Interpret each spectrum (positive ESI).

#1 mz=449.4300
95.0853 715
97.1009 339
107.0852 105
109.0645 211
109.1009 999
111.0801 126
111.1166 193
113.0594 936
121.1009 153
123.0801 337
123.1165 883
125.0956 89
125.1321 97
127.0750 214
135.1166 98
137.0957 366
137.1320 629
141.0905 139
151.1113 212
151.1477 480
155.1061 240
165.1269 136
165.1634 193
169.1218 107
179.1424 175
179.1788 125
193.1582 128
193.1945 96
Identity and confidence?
Fragments with one fitting formula: 165.1634 C12H21+, 151.1477 C11H19+, 137.1320 C10H17+, 135.1166 C10H15+, 125.1321 C9H17+, 123.1165 C9H15+, 121.1009 C9H13+, 111.1166 C8H15+, 109.1009 C8H13+, 107.0852 C8H11+, 97.1009 C7H13+, 95.0853 C7H11+. RT = 53.2 min

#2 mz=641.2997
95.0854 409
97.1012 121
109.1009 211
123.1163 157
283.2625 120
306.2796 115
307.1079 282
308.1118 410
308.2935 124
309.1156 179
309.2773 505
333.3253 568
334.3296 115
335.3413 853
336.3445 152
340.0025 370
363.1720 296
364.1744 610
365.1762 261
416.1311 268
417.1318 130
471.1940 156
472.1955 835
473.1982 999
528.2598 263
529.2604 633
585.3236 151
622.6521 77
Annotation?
Fragments with one fitting formula: 123.1163 C9H15+, 109.1009 C8H13+, 97.1012 C7H13+, 95.0854 C7H11+. RT = 53.5 min

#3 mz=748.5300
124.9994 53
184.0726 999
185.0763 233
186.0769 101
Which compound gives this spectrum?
Best ion formula, uncertain: C43H75NO7P+. RT = 53.6 min.
Annotated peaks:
184.0726 C5H15NO4P+
124.9994 C2H6O4P+

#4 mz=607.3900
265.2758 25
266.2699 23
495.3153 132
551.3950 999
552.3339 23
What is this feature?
Best ion formula, uncertain: C38H56O4P+. This scan alone may not settle the call. Much of the strong signal is not assigned to this ion. RT = 53.6 min

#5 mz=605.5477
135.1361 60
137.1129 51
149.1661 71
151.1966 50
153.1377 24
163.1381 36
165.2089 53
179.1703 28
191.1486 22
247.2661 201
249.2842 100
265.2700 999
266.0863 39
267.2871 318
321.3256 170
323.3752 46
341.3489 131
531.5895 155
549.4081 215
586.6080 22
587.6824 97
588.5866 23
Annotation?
Ion formula C39H73O4+; adduct and structure open. This scan alone may not settle the call. RT = 53.7 min

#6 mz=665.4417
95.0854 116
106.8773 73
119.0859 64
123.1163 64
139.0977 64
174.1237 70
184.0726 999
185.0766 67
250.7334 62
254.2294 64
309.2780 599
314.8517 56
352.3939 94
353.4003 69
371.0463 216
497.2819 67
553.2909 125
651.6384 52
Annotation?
Fragments with one fitting formula: 123.1163 C9H15+, 119.0859 C9H11+, 95.0854 C7H11+. RT = 53.7 min

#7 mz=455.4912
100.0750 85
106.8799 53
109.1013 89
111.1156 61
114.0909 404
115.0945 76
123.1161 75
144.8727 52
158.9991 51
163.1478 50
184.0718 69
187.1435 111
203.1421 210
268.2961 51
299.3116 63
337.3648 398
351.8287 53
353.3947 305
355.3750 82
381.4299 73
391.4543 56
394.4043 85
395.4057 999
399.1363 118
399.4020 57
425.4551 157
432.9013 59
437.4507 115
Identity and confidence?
Fragments with one fitting formula: 163.1478 C12H19+, 123.1161 C9H15+, 111.1156 C8H15+, 109.1013 C8H13+. RT = 53.8 min

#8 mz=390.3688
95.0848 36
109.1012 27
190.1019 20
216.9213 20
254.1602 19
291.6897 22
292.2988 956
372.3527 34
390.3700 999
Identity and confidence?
Candidate ion formulas, none certain: C26H48NO+ 0.32. RT = 53.8 min

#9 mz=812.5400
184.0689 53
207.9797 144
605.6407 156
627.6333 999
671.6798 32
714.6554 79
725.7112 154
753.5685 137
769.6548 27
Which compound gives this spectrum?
Best ion formula, uncertain: C44H79NO10P+. Much of the strong signal is not assigned to this ion. RT = 54.0 min

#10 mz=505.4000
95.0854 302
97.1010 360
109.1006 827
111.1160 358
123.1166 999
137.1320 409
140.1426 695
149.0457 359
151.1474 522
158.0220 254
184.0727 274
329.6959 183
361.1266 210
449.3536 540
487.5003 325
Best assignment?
Candidate ion formulas, none certain: C30H53N2O4+ 0.14. Fragments with one fitting formula: 151.1474 C11H19+, 140.1426 C9H18N+, 137.1320 C10H17+, 123.1166 C9H15+, 111.1160 C8H15+, 109.1006 C8H13+, 97.1010 C7H13+, 95.0854 C7H11+. RT = 54.1 min

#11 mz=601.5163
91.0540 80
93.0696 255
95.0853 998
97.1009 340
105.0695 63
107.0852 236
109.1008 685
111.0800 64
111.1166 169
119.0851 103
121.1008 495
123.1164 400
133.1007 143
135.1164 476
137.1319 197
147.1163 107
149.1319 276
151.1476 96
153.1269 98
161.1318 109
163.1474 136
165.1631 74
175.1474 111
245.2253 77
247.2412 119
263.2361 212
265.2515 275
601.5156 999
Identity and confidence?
C39H69O4+; most likely C39H70O5 as [M+H-H2O]+. No structure assigned. RT = 54.3 min.
Annotated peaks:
601.5156 C39H69O4+ precursor
265.2515 C18H33O+
263.2361 C18H31O+
247.2412 C18H31+
245.2253 C18H29+
175.1474 C13H19+
165.1631 C12H21+
163.1474 C12H19+
161.1318 C12H17+
153.1269 C10H17O+
151.1476 C11H19+
149.1319 C11H17+
147.1163 C11H15+
137.1319 C10H17+
135.1164 C10H15+
133.1007 C10H13+
123.1164 C9H15+
121.1008 C9H13+
119.0851 C9H11+
111.1166 C8H15+
111.0800 C7H11O+
109.1008 C8H13+
107.0852 C8H11+
105.0695 C8H9+
97.1009 C7H13+
95.0853 C7H11+
93.0696 C7H9+
91.0540 C7H7+

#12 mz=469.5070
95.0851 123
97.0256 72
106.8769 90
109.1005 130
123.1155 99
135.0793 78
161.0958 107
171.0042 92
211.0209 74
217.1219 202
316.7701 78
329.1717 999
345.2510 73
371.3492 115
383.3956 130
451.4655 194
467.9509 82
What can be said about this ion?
Fragments with one fitting formula: 109.1005 C8H13+, 95.0851 C7H11+. RT = 54.5 min

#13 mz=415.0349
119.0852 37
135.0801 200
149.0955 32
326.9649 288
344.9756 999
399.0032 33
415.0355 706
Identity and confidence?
Likely inorganic or metal-containing ion. RT = 54.8 min

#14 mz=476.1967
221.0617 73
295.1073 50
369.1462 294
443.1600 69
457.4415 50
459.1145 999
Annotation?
Likely siloxane background ion. This scan alone may not settle the call. RT = 55.0 min

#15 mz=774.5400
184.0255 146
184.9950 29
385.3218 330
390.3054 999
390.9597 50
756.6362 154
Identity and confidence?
Ion formula C45H77NO7P+; adduct and structure open. Class: Glycerophospholipids. This scan alone may not settle the call. RT = 55.3 min

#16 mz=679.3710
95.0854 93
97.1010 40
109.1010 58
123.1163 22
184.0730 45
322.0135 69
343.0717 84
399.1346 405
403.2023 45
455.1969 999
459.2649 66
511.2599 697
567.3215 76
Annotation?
Fragments with one fitting formula: 109.1010 C8H13+, 95.0854 C7H11+. RT = 55.3 min

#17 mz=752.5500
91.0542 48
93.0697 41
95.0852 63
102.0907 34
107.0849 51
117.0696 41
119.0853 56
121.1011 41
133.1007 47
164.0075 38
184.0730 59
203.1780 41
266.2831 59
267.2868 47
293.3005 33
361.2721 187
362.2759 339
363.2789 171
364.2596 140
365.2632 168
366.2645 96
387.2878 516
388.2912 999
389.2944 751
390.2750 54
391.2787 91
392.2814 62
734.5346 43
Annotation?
Fragments with one fitting formula: 119.0853 C9H11+, 107.0849 C8H11+, 95.0852 C7H11+. RT = 55.6 min

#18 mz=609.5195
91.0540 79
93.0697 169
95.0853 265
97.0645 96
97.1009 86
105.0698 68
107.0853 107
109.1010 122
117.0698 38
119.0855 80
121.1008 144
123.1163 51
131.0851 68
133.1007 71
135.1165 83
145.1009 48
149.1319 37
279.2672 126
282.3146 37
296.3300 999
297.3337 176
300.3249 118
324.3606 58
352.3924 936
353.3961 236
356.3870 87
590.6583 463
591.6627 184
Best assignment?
Fragments with one fitting formula: 135.1165 C10H15+, 133.1007 C10H13+, 131.0851 C10H11+, 123.1163 C9H15+, 121.1008 C9H13+, 119.0855 C9H11+, 109.1010 C8H13+, 107.0853 C8H11+, 105.0698 C8H9+, 97.1009 C7H13+, 95.0853 C7H11+, 93.0697 C7H9+, 91.0540 C7H7+. RT = 55.7 min

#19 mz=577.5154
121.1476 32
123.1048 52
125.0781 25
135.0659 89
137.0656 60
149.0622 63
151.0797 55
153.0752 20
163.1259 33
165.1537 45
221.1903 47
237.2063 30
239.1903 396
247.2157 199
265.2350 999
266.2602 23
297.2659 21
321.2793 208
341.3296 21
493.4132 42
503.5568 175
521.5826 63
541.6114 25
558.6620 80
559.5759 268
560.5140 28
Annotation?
Best ion formula, uncertain: C37H69O4+. RT = 55.9 min

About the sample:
Organism or sample type: Homo sapiens
Acquired on: LTQ Orbitrap Velos
Treatment: mock infection (control)
Material: primary lung fibroblasts
Time: 36 h
Method: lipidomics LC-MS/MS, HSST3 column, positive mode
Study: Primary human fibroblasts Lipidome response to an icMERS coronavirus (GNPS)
